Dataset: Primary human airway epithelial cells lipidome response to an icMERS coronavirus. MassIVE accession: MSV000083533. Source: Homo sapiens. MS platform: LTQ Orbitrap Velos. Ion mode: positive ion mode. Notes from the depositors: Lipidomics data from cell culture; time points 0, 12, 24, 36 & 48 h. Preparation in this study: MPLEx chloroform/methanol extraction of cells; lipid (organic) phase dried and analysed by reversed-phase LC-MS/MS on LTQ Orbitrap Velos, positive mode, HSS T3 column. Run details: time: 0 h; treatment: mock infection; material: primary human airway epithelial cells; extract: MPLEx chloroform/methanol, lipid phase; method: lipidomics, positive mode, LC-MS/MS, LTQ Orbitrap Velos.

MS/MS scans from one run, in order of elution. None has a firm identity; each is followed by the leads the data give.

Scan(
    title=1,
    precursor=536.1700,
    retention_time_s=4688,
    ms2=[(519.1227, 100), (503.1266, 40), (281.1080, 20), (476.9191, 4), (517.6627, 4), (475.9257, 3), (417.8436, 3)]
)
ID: Reads as siloxane background ion. A better scan would help confirm this. Confidence 0.93.

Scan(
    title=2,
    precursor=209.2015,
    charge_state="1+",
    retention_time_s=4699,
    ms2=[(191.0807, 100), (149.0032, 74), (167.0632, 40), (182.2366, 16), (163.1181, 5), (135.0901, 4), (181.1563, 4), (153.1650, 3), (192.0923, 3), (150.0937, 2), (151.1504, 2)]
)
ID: The ion is C13H25N2+. A better scan would help confirm this. Some main peaks are unassigned, so the spectrum may be mixed.

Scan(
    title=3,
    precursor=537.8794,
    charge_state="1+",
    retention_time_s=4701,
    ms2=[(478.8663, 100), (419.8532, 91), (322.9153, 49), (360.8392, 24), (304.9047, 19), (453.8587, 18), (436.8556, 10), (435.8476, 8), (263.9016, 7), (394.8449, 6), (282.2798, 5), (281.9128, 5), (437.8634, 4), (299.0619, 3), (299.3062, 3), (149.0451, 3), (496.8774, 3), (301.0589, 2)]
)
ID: Reads as inorganic or metal-containing ion. Confidence 0.80.

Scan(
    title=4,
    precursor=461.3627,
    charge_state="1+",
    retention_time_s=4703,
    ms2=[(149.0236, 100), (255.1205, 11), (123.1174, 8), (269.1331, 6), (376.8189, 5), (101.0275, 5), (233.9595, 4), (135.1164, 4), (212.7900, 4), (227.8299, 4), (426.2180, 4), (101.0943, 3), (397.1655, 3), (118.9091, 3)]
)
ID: Tentative composition C29H49O4+. The call may need more than this one scan. Confidence 0.55.
Peaks: 149.0236 C8H5O3+; 135.1164 C10H15+; 123.1174 C9H15+

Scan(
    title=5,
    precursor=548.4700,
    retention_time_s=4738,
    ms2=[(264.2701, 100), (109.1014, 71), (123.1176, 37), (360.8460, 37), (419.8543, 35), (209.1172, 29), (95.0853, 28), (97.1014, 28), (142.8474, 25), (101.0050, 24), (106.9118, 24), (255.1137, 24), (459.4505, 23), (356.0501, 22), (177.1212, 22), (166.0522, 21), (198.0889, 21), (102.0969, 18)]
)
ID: By mass alone: 123.1176 C9H15+, 109.1014 C8H13+, 97.1014 C7H13+, 95.0853 C7H11+.

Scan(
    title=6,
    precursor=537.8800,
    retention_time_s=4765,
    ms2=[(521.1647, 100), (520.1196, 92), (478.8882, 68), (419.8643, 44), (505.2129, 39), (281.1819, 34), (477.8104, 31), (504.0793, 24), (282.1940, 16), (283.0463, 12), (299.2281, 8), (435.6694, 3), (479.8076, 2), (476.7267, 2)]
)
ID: Reads as inorganic or metal-containing ion. A better scan would help confirm this. Confidence 0.78.

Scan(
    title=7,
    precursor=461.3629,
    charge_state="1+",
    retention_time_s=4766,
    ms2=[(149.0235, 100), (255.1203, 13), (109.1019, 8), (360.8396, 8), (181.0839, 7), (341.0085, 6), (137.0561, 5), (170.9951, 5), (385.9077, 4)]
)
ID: Likely formula C29H48O4 ([M+H]+, ion C29H49O4+). Likely class: Benzene and substituted derivatives. A better scan would help confirm this. Confidence 0.84.
Peaks: 149.0235 C8H5O3+; 109.1019 C8H13+
Candidates for C29H48O4 [M+H]+, with the chance of each: 1-O-decyl 2-O-undecyl benzene-1,2-dicarboxylate, CCCCCCCCCCCOC(=O)c1ccccc1C(=O)OCCCCCCCCCC 13%; 2-henicosoxycarbonylbenzoic acid, CCCCCCCCCCCCCCCCCCCCCOC(=O)c1ccccc1C(=O)O 8%; other 79%

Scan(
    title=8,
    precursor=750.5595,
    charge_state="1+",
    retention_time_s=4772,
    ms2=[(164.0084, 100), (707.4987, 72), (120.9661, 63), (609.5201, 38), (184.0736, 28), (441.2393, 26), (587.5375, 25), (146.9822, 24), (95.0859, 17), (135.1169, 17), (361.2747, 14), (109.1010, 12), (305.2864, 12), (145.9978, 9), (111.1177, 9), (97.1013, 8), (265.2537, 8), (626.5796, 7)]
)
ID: By mass alone: 135.1169 C10H15+, 111.1177 C8H15+, 109.1010 C8H13+, 97.1013 C7H13+, 95.0859 C7H11+.
